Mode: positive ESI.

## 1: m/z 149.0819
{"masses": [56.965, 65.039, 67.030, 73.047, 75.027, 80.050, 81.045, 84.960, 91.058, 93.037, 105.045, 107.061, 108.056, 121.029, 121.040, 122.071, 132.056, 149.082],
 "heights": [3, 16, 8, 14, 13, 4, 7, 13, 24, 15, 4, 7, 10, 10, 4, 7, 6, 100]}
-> Composition C7H9N4+; not identified further. Retention time: 2.5 min.

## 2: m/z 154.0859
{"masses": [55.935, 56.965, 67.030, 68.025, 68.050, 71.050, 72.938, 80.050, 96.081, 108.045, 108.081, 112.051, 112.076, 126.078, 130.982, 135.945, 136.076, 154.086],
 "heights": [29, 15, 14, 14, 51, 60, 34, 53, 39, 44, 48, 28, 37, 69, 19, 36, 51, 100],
 "assignment": ["", "", "", "", "C4H6N+ (C4H6O2 lost)", "C4H7O+ (C4H5NO lost)", "", "C5H6N+ (C3H6O2 lost)", "C6H10N+ (C2H2O2 lost)", "C6H6NO+ (C2H6O lost)", "C7H10N+ (CH2O2 lost)", "", "C6H10NO+ (C2H2O lost)", "", "", "", "C8H10NO+ (H2O lost)", "C8H12NO2+ (precursor)"]}
-> Likely formula C8H11NO2 ([M+H]+, ion C8H12NO2+). Retention time: 2.5 min.

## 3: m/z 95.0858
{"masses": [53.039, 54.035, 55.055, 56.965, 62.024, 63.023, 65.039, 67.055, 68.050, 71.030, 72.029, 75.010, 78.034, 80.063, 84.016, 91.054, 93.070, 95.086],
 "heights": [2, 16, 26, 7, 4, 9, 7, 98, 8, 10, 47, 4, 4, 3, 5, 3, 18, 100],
 "assignment": ["", "", "C4H7+ (C3H4 lost)", "", "", "", "C5H5+ (C2H6 lost)", "C5H7+ (C2H4 lost)", "", "", "", "", "", "", "", "", "", "C7H11+ (precursor)"]}
-> Best ion formula, uncertain: C7H11+. Retention time: 2.5 min.

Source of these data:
Source: Arabidopsis thaliana
Mass spectrometer: Q Exactive
Preparation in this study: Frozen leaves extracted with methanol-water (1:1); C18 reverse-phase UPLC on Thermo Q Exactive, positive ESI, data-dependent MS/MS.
Extract: methanol-water (1:1)
Setting: ambient light
Treatment: wounding
Material: leaves
Time: 0 h after wounding
Method: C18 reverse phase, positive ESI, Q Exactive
Genotype: wild type (Col)
Study: Athaliana WT mutant 0-6h positive mode
